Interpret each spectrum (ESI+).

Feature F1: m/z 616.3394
123.0630 4
134.0576 8 C8H8NO+
140.0660 13
152.0692 27 C8H10NO2+
170.0792 6 C8H12NO3+
188.0903 45 C8H14NO4+
206.0991 14 C8H16NO5+
220.0356 8 C7H11NO5P+
221.0419 3
239.2334 6 C16H31O+
294.0689 8
313.2700 100 C19H37O3+
314.2771 19
324.0807 5
514.2875 12
515.2896 3
532.2976 31 C26H47NO8P+ (loss of CH8O4)
533.2977 9
562.3020 4
580.3239 4
Identity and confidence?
C27H55NO12P+; most likely C27H54NO12P as [M+H]+. No structure assigned. Likely class: Glycerophospholipids. tR 6.4 min.
Possible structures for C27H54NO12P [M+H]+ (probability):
  CCCCCCCCCCCCCCCC(=O)OCC(O)COP(=O)(O)OCCNCC1(O)OCC(O)C(O)C1O, p=41%
  CCCCCCCCCCCCCCCC(=O)OC(CO)COP(=O)(O)OCCNCC1(O)OCC(O)C(O)C1O, p=13%
  not listed, p=46%

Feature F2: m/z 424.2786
84.0797 5 C5H10N+
98.9835 3
155.0089 9 C3H8O5P+
252.2656 100 C17H34N+
253.2679 16
270.2766 29 C17H36NO+
271.2867 4
Annotation?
Probably LPE O-15:1, C20H42NO6P, as [M+H]+. tR 6.5 min.

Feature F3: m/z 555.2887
93.0714 5
96.0922 5
97.0954 8
98.9842 12 H4O4P+
126.0052 4
145.1036 5
155.0090 100 C3H8O5P+
156.0095 9
163.1126 5 C11H15O+
184.0701 24
187.1472 4 C14H19+
204.0894 4
239.2346 8 C16H31O+
313.2737 25 C19H37O3+
317.0622 7 C9H18O10P+
338.2240 6
385.2560 4 C21H37O6+
403.2985 4
503.3216 5
Identity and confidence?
Tentatively the lipid LPI 16:0 (C25H49O12P, [M+H-H2O]+). tR 6.5 min.

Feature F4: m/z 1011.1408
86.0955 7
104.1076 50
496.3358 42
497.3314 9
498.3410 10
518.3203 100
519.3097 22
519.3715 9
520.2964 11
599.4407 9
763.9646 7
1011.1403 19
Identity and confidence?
Small ions: 104.1076 C5H14NO+, 86.0955 C5H12N+. Often a marker: 104.1076 (choline); isomers are possible. tR 6.7 min.

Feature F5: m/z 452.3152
95.0854 4
104.1072 4 C5H14NO+
104.9964 3
123.1192 4
125.0034 3
155.0118 7
184.0784 7
280.2995 100 C19H38N+
281.3023 30
298.3123 15
299.3116 5
313.2677 6
378.2770 5 C19H41NO4P+ (loss of C3H6O2)
452.3177 5
Best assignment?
Probably LPE O-17:1, C22H46NO6P, as [M+H]+. This scan alone may not settle the call. tR 7.0 min.

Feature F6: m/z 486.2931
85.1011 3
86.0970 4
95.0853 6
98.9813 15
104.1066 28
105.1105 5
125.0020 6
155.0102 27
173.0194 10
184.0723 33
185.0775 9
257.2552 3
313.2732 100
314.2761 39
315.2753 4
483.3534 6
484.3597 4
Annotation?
Small ions: 104.1066 C5H14NO+. Often a marker: 104.1066 (choline); isomers are possible. Ranked ion formulas (unconfirmed): C27H40N3O5+ 0.10. tR 7.0 min.

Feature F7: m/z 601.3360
98.9847 4 H4O4P+
155.0107 16
173.0209 4
261.0349 4
267.2688 4 C18H35O+
341.3051 100 C21H41O3+
342.3088 23
343.3113 3
What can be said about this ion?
Probably LPI 18:0, C27H53O12P, as [M+H]+. tR 7.1 min.

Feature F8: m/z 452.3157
155.0132 5
280.3007 100 C19H38N+
281.3043 24
282.3123 3
298.3128 21
299.3179 6
434.3135 3
452.3107 4 precursor
What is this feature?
Ion formula probably C22H47NO6P+. This scan alone may not settle the call. tR 7.1 min.

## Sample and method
Organism or sample type: Mus musculus
Mass spectrometer: maXis
Method: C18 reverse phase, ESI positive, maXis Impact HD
Extract: methanol-water (7:3)
Health: healthy
Material: stomach
Background: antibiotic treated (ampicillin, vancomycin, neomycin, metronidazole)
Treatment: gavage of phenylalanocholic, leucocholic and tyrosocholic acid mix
Project: Antibiotic Mice All Tissue
